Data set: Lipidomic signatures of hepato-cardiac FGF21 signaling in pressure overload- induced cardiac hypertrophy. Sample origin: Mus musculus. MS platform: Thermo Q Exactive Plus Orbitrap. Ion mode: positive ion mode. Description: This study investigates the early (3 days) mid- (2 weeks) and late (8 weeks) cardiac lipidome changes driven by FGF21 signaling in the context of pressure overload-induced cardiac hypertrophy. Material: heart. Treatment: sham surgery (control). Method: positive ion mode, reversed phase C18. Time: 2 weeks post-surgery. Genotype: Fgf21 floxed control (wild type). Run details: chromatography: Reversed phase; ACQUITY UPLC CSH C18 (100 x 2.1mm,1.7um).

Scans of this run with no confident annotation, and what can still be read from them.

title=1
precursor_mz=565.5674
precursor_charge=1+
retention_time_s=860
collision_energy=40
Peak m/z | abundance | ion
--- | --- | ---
282.279 | 1000 | C18H36NO+
310.310 | 972 | C20H40NO+
309.326 | 326 | C20H41N2+
281.294 | 282 | C18H37N2+
299.305 | 249 | C18H39N2O+
327.336 | 230 | 
565.565 | 199 | C36H73N2O2+ (precursor)
57.071 | 54 | C4H9+
71.086 | 32 | 
88.113 | 24 | 
95.086 | 24 | 
81.071 | 23 | 
67.055 | 22 | 
299.337 | 21 | 
-> [M+H]+ of C36H72N2O2; probably N-[2-(hexadecanoylamino)ethyl]octadecanamide, CCCCCCCCCCCCCCCCCC(=O)NCCNC(=O)CCCCCCCCCCCCCCC or a near isomer. Likely class: Fatty Acyls.
Chance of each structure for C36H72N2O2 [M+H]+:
  N-[2-(hexadecanoylamino)ethyl]octadecanamide, CCCCCCCCCCCCCCCCCC(=O)NCCNC(=O)CCCCCCCCCCCCCCC, p=73%
  not listed, p=27%

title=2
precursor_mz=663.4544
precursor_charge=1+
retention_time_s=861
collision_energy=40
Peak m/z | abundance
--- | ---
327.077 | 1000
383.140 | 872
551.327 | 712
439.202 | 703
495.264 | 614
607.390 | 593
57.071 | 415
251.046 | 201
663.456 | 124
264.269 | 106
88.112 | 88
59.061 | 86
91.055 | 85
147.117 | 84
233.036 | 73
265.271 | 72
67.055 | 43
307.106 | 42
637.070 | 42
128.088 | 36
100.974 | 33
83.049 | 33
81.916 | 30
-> Fragments with one fitting formula: 147.117 C11H15+, 91.055 C7H7+, 88.112 C5H14N+, 59.061 C2H7N2+, 57.071 C4H9+.

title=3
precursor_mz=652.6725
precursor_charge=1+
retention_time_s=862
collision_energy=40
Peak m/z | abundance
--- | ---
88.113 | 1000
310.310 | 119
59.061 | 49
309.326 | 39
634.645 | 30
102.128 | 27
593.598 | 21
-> Fragments with one fitting formula: 88.113 C5H14N+. Ranked ion formulas (unconfirmed): C46H86N+ (50% of fragment height).

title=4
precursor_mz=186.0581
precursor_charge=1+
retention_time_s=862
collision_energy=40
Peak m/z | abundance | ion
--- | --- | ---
186.058 | 1000 | C8H12NO2S+ (precursor)
106.065 | 314 | C7H8N+ loss of CH4O2S
93.058 | 121 | C6H7N+•
168.047 | 66 | C8H10NOS+ loss of H2O
115.954 | 43 | 
84.960 | 42 | 
98.097 | 19 | C6H12N+ loss of C2O2S
72.081 | 17 | C4H10N+
133.964 | 15 | 
70.066 | 12 | 
75.936 | 12 | 
59.941 | 11 | 
126.128 | 9 | 
57.071 | 9 | 
162.967 | 8 | 
-> Best ion formula, uncertain: C8H12NO2S+. The call may need more than this one scan.

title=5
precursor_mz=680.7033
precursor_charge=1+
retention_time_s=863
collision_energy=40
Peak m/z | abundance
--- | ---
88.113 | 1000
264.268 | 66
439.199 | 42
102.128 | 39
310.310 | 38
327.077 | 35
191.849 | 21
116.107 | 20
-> Fragments with one fitting formula: 88.113 C5H14N+. Ranked ion formulas (unconfirmed): C48H90N+ (47% of fragment height).

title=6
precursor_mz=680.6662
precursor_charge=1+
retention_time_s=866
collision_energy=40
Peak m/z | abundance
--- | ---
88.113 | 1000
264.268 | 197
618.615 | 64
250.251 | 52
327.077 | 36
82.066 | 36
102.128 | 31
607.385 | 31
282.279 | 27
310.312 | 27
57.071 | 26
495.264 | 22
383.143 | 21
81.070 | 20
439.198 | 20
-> Fragments with one fitting formula: 88.113 C5H14N+. Ranked ion formulas (unconfirmed): C42H86N3O3+ (72% of fragment height); C47H86NO+ (71% of fragment height). The spectrum may be mixed.

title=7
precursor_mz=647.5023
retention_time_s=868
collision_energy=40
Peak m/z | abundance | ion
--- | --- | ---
67.055 | 1000 | C5H7+
91.055 | 810 | C7H7+
81.070 | 764 | C6H9+
147.117 | 661 | C11H15+
79.055 | 562 | C6H7+
57.071 | 527 | C4H9+
95.086 | 512 | C7H11+
235.051 | 419 | 
197.080 | 405 | C10H13O4+
291.113 | 387 | 
105.070 | 372 | C8H9+
93.070 | 368 | C7H9+
347.176 | 302 | 
119.086 | 280 | C9H11+
117.070 | 235 | C9H9+
69.071 | 217 | C5H9+
131.086 | 203 | C10H11+
107.086 | 193 | C8H11+
133.101 | 191 | C10H13+
109.101 | 187 | C8H13+
55.055 | 174 | C4H7+
95.050 | 160 | C6H7O+
121.101 | 141 | C9H13+
441.290 | 120 | 
53.039 | 110 | C4H5+
145.101 | 107 | C11H13+
161.133 | 96 | C12H17+
129.070 | 87 | C10H9+
-> C43H67O4+; most likely C43H68O5 as [M+H-H2O]+. No structure assigned. A better scan would help confirm this. The spectrum may be mixed.

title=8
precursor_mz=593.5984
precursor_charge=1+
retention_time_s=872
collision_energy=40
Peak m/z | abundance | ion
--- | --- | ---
310.310 | 1000 | C20H40NO+
309.326 | 296 | C20H41N2+
327.336 | 262 | C20H43N2O+
593.599 | 95 | C38H77N2O2+ (precursor)
59.061 | 27 | 
282.280 | 25 | 
57.071 | 24 | 
-> [M+H]+ of C38H76N2O2; probably CCCCCCCCCCCCCCCCCC(=O)NCCNC(=O)CCCCCCCCCCCCCCCCC or a near isomer. Likely class: Fatty Acyls.
Chance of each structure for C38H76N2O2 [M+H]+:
  CCCCCCCCCCCCCCCCCC(=O)NCCNC(=O)CCCCCCCCCCCCCCCCC, p=75%
  not listed, p=25%

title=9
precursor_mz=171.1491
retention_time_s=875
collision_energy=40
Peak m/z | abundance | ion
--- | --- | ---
100.112 | 1000 | C6H14N+ loss of C3H5NO
171.149 | 117 | C9H19N2O+ (precursor)
72.045 | 116 | C3H6NO+ loss of C6H13N
89.071 | 83 | C3H9N2O+ loss of C6H10
72.081 | 80 | C4H10N+ loss of C5H9NO
55.055 | 57 | C4H7+
128.143 | 45 | C8H18N+ loss of HNCO
83.086 | 35 | 
-> C9H19N2O+; most likely C9H18N2O as [M+H]+. No structure assigned. The spectrum may be mixed.
Chance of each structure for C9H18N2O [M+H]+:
  2-amino-N-cyclohexylpropanamide, CC(N)C(=O)NC1CCCCC1, p=21%
  not listed, p=79%

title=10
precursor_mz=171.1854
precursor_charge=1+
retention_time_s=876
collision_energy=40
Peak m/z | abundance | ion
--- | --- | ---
100.112 | 1000 | C6H14N+ loss of C4H9N
72.045 | 116 | 
89.071 | 102 | 
72.082 | 77 | C4H10N+ loss of C6H13N
55.055 | 62 | C4H7+
128.143 | 44 | C8H18N+ loss of C2H5N
171.185 | 37 | C10H23N2+ (precursor)
83.086 | 33 | 
-> C10H23N2+; most likely C10H22N2 as [M+H]+. No structure assigned.

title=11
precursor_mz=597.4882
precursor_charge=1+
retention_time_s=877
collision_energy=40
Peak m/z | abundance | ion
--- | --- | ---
597.488 | 1000 | C39H65O4+ (precursor)
81.070 | 816 | C6H9+
67.055 | 805 | C5H7+
95.086 | 554 | C7H11+
79.055 | 544 | C6H7+
93.070 | 510 | C7H9+
91.055 | 298 | C7H7+
107.086 | 267 | C8H11+
109.101 | 229 | C8H13+
121.101 | 208 | C9H13+
55.055 | 195 | C4H7+
69.071 | 193 | C5H9+
105.070 | 168 | C8H9+
135.117 | 133 | C10H15+
133.101 | 92 | C10H13+
131.086 | 91 | C10H11+
119.086 | 87 | C9H11+
53.039 | 78 | C4H5+
263.236 | 70 | C18H31O+
123.117 | 70 | C9H15+
88.113 | 66 | 
65.039 | 65 | C5H5+
149.132 | 64 | C11H17+
83.086 | 58 | C6H11+
147.117 | 56 | C11H15+
95.050 | 54 | C6H7O+
161.133 | 52 | C12H17+
261.222 | 44 | C18H29O+
-> Best ion formula, uncertain: C39H65O4+.

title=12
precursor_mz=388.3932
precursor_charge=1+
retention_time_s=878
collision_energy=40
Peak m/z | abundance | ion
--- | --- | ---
388.393 | 1000 | C27H50N+ (precursor)
91.055 | 688 | C7H7+
119.086 | 287 | C9H11+
58.066 | 259 | C3H8N+
88.113 | 205 | C5H14N+
296.330 | 159 | C20H42N+ loss of C7H8
89.060 | 58 | 
102.128 | 55 | C6H16N+
60.081 | 53 | C3H10N+
133.086 | 53 | 
371.228 | 28 | 
268.299 | 22 | 
74.097 | 21 | 
85.102 | 16 | 
117.071 | 16 | 
177.112 | 15 | 
179.060 | 15 | 
378.843 | 15 | 
89.009 | 14 | 
279.767 | 14 | 
289.170 | 14 | 
-> [M]+ of C27H50N; probably N-Benzyldimethylstearyl ammonium, CCCCCCCCCCCCCCCCCC[N+](C)(C)Cc1ccccc1 or a near isomer. Likely class: Benzene and substituted derivatives.
Chance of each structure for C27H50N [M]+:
  N-Benzyldimethylstearyl ammonium, CCCCCCCCCCCCCCCCCC[N+](C)(C)Cc1ccccc1, p=80%
  hexadecyl-dimethyl-(1-phenylpropan-2-yl)azanium, CCCCCCCCCCCCCCCC[N+](C)(C)C(C)Cc1ccccc1, p=12%
  not listed, p=8%

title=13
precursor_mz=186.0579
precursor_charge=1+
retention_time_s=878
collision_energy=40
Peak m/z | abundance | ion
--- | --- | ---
186.058 | 1000 | C8H12NO2S+ (precursor)
106.065 | 296 | C7H8N+ loss of CH4O2S
93.058 | 111 | C6H7N+•
168.047 | 69 | C8H10NOS+ loss of H2O
84.960 | 42 | 
115.954 | 34 | 
59.941 | 16 | 
98.097 | 14 | C6H12N+ loss of C2O2S
133.965 | 13 | 
75.936 | 12 | 
70.066 | 12 | C4H8N+
72.082 | 11 | 
169.170 | 8 | 
68.910 | 8 | 
93.947 | 7 | 
116.962 | 7 | 
-> Best ion formula, uncertain: C8H12NO2S+. The call may need more than this one scan.

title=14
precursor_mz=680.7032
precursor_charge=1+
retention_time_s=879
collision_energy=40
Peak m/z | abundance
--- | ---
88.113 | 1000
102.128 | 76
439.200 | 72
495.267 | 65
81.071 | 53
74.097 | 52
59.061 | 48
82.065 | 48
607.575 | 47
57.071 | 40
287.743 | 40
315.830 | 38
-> Fragments with one fitting formula: 102.128 C6H16N+, 88.113 C5H14N+, 81.071 C6H9+, 74.097 C4H12N+. Ranked ion formulas (unconfirmed): C48H90N+ (61% of fragment height).

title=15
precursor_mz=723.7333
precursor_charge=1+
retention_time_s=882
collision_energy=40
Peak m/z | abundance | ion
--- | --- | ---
74.097 | 1000 | C4H12N+
60.082 | 878 | C3H10N+
88.112 | 497 | C5H14N+
264.268 | 463 | C18H34N+
102.128 | 251 | C6H16N+
81.070 | 245 | C6H9+
59.061 | 224 | C2H7N2+
57.071 | 162 | C4H9+
330.701 | 158 | 
361.380 | 155 | 
334.893 | 155 | 
95.086 | 153 | C7H11+
173.132 | 146 | C13H17+
176.044 | 143 | 
217.071 | 140 | 
67.055 | 139 | C5H7+
-> C46H95N2O3+; most likely C46H91NO3 as [M+NH4]+. No structure assigned. Likely class: Sphingolipids. A better scan would help confirm this.

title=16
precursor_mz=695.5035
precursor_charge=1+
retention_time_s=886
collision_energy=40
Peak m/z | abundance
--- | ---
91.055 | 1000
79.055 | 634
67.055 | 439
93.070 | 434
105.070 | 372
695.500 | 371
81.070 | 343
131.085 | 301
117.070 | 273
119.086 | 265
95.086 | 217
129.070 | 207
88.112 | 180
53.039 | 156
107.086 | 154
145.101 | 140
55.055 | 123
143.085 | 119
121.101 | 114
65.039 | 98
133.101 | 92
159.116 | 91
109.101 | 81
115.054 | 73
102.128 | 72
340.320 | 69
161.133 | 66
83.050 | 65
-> Fragments with one fitting formula: 161.133 C12H17+, 145.101 C11H13+, 143.085 C11H11+, 133.101 C10H13+, 131.085 C10H11+, 129.070 C10H9+, 121.101 C9H13+, 119.086 C9H11+, 117.070 C9H9+, 115.054 C9H7+, 109.101 C8H13+, 107.086 C8H11+, 105.070 C8H9+, 102.128 C6H16N+, 95.086 C7H11+, 93.070 C7H9+, 91.055 C7H7+, 88.112 C5H14N+, 83.050 C5H7O+, 81.070 C6H9+, 79.055 C6H7+, 67.055 C5H7+, 65.039 C5H5+, 55.055 C4H7+, 53.039 C4H5+. Often a marker: 91.055 (benzyl or tropylium); isomers are possible.

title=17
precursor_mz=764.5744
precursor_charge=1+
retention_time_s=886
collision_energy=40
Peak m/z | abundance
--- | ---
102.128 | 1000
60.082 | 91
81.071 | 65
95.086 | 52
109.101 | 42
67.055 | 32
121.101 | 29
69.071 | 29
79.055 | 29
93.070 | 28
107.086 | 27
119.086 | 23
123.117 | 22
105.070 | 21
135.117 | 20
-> Fragments with one fitting formula: 102.128 C6H16N+, 95.086 C7H11+, 81.071 C6H9+, 60.082 C3H10N+.

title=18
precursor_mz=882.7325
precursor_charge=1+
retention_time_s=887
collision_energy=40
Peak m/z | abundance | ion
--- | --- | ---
88.113 | 1000 | 
71.086 | 86 | C5H11+
88.076 | 65 | 
-> Ion formula C59H96NO4+; adduct and structure open. A better scan would help confirm this.

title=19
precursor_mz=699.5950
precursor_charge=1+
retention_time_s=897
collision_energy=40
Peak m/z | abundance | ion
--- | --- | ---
105.001 | 1000 | C3H5O2S+
57.071 | 405 | C4H9+
71.086 | 293 | C5H11+
85.102 | 190 | C6H13+
73.029 | 179 | C3H5O2+
429.302 | 166 | C24H45O4S+
77.006 | 143 | C2H5OS+
97.102 | 121 | C7H13+
58.996 | 90 | C2H3S+
83.086 | 89 | C6H11+
111.117 | 86 | C8H15+
69.071 | 72 | C5H9+
123.011 | 65 | C3H7O3S+
55.019 | 61 | C3H3O+
55.055 | 41 | C4H7+
89.006 | 37 | 
61.011 | 35 | 
91.055 | 31 | 
88.113 | 31 | 
81.070 | 29 | 
67.055 | 27 | 
375.292 | 26 | 
125.132 | 25 | 
62.991 | 22 | 
107.016 | 22 | 
699.596 | 22 | C42H83O5S+ (precursor)
147.048 | 20 | 
-> C42H83O5S+; most likely C42H82O5S as [M+H]+. No structure assigned.
Chance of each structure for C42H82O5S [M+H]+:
  octadecyl 3-(3-octadecoxy-3-oxopropyl)sulfinylpropanoate, CCCCCCCCCCCCCCCCCCOC(=O)CCS(=O)CCC(=O)OCCCCCCCCCCCCCCCCCC, p=26%
  not listed, p=74%
